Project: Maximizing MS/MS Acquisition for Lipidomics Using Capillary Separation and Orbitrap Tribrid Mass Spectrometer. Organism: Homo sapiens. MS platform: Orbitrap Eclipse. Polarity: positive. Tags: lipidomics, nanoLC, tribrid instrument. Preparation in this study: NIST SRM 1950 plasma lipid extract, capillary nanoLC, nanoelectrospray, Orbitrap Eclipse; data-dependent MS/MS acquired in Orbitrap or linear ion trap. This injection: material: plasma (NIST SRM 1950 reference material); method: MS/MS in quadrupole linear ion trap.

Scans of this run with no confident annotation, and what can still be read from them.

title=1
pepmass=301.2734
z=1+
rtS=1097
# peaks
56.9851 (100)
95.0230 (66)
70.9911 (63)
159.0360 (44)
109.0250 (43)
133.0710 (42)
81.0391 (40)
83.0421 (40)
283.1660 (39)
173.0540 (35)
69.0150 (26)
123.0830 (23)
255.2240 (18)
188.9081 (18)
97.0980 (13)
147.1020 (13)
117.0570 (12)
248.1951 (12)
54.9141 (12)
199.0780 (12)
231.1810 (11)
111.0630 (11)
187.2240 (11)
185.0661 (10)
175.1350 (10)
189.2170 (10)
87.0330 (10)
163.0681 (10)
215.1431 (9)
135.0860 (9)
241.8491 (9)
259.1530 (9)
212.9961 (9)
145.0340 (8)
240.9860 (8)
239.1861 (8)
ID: The ion is C18H37O3+. This scan alone may not settle the call.

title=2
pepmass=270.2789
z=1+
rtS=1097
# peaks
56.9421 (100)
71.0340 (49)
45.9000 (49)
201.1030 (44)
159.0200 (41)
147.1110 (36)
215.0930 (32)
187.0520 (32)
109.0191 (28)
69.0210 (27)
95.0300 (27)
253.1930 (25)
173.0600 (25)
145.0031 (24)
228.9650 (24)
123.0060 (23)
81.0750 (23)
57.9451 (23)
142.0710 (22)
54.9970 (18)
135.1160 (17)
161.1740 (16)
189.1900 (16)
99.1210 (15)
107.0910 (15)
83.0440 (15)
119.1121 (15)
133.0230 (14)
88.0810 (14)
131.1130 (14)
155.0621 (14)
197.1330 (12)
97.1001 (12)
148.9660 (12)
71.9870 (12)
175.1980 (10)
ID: Best ion formula, uncertain: C17H36NO+. Much of the strong signal is not assigned to this ion.

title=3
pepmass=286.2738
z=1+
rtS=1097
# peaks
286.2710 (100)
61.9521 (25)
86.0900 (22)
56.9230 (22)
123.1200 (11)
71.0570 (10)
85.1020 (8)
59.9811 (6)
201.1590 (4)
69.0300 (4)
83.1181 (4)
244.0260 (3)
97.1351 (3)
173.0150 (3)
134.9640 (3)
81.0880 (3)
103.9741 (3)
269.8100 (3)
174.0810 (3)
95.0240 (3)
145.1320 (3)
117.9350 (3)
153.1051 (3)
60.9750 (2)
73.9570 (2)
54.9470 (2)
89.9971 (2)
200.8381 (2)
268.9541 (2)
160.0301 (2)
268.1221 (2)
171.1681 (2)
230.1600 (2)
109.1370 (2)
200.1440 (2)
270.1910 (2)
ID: Unassigned.

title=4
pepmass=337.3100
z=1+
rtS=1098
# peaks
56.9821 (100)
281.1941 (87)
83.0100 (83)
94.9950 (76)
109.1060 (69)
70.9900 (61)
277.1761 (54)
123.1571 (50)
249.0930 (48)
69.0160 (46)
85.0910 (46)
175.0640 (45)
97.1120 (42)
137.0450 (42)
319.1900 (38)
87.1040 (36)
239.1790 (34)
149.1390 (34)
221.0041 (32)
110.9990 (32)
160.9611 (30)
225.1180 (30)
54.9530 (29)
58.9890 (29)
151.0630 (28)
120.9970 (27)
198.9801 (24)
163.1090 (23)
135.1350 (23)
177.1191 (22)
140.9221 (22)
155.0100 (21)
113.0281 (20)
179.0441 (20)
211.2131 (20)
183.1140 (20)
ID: No annotation.

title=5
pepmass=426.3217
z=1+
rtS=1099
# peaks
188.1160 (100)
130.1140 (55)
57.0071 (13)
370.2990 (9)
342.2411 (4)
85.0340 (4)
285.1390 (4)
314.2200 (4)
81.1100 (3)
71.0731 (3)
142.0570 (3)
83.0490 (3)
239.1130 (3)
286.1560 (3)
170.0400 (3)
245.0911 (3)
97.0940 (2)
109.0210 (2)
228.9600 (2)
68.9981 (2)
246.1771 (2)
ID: Best ion formula, uncertain: C24H44NO5+. This scan alone may not settle the call. Much of the strong signal is not assigned to this ion.

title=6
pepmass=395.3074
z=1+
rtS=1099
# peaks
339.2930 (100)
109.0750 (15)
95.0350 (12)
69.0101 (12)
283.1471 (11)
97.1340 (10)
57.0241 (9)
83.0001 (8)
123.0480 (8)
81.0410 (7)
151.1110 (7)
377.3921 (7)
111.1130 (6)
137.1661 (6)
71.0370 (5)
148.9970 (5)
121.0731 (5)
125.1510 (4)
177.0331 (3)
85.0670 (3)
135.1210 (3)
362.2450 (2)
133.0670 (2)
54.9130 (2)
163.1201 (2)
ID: No annotation.

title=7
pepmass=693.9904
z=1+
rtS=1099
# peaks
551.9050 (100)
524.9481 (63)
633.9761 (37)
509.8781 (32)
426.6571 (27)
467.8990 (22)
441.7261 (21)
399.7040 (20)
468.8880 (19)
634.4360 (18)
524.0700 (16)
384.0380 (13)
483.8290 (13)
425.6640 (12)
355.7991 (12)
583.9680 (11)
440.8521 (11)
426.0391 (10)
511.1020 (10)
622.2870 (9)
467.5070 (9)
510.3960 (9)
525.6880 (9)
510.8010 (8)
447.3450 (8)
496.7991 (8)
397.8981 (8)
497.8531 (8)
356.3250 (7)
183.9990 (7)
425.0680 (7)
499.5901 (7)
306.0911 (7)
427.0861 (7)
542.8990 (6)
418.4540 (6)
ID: Reads as inorganic or metal-containing ion.

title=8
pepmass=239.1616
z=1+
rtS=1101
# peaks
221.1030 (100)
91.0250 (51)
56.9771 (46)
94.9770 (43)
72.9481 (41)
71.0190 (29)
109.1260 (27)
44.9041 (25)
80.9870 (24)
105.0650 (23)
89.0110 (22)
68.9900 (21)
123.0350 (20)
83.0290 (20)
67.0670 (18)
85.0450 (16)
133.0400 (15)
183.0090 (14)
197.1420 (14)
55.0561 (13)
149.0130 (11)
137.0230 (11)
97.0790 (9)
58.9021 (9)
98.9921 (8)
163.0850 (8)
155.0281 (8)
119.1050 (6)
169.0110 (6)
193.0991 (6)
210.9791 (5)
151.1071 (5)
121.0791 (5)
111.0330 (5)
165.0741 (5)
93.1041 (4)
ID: Not annotated.

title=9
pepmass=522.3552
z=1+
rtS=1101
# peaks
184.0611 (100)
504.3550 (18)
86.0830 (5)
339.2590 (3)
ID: The ion is C26H53NO7P+. This scan alone may not settle the call.

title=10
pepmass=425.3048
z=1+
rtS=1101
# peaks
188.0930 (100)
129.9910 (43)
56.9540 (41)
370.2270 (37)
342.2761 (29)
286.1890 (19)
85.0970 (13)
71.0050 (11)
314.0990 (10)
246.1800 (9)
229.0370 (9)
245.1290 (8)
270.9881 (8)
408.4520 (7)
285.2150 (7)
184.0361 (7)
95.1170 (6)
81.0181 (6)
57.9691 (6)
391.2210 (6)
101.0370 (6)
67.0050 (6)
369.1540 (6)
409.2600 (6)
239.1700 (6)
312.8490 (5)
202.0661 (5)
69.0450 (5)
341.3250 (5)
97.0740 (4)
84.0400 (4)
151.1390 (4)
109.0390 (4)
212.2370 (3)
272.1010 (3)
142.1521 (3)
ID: The ion is C28H41O3+. This scan alone may not settle the call. Much of the strong signal is not assigned to this ion.

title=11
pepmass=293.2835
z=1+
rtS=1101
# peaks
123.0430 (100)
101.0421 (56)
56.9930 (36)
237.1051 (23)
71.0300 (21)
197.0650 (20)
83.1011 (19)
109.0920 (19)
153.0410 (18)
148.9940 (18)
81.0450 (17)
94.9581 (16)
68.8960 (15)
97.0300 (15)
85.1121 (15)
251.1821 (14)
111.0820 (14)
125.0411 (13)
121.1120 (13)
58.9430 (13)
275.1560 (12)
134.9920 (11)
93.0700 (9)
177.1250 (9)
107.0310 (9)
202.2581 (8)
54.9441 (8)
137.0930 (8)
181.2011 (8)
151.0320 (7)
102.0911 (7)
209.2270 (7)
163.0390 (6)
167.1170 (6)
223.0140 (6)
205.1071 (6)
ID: Unassigned.

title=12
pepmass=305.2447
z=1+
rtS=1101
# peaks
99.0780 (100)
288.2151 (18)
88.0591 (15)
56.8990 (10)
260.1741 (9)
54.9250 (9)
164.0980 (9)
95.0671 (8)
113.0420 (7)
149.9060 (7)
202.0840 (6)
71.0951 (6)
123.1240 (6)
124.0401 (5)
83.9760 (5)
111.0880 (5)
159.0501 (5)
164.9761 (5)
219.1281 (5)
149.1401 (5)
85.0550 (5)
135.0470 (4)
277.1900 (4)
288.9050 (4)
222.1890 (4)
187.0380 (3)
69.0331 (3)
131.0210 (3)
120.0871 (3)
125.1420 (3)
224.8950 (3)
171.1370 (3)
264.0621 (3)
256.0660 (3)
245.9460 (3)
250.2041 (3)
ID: Best ion formula, uncertain: C18H34NaO2+. Another ion of the same compound would help confirm this. Much of the strong signal is not assigned to this ion.

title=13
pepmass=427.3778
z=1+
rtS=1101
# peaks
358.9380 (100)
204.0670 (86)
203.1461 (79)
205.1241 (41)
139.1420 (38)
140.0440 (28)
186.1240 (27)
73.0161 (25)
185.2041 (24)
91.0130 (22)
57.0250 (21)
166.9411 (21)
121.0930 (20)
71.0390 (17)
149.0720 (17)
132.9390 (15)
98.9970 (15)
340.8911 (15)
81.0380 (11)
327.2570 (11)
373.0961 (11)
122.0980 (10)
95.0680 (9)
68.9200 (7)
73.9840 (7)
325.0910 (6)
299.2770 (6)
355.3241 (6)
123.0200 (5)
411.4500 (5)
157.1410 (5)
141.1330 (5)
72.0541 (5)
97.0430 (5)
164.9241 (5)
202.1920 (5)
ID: The ion is C26H51O4+. This scan alone may not settle the call. Much of the strong signal is not assigned to this ion.

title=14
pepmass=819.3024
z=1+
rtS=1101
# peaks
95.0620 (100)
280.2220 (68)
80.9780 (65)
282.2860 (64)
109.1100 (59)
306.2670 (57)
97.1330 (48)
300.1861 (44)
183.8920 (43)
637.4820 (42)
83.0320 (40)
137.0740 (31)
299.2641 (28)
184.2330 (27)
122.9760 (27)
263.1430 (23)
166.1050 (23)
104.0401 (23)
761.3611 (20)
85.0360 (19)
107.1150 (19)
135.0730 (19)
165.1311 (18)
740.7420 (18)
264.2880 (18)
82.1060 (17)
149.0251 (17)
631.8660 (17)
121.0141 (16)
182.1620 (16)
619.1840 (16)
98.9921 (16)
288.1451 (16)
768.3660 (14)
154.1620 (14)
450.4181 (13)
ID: Best ion formula, uncertain: C35H51N2O20+. Another ion of the same compound would help confirm this. Much of the strong signal is not assigned to this ion.

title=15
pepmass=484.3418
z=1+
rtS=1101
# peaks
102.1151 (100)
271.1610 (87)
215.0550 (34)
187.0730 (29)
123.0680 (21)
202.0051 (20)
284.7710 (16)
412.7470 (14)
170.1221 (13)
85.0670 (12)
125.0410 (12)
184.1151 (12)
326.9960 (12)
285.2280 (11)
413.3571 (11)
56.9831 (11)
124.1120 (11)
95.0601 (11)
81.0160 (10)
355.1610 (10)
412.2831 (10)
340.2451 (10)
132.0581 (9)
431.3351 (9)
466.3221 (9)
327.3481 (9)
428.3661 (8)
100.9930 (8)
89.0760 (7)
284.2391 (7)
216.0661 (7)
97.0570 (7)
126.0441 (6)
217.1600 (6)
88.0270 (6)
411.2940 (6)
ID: Unknown.

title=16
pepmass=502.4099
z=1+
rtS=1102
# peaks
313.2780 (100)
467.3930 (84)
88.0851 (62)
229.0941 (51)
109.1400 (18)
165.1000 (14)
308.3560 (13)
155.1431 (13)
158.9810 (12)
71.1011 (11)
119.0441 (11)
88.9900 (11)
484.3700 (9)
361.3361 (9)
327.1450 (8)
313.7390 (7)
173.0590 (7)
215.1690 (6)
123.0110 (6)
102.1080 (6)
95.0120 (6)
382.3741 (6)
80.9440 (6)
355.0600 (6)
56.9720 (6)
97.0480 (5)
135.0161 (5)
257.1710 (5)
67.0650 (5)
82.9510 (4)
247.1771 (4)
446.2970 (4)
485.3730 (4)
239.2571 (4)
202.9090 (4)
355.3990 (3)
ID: Unassigned.
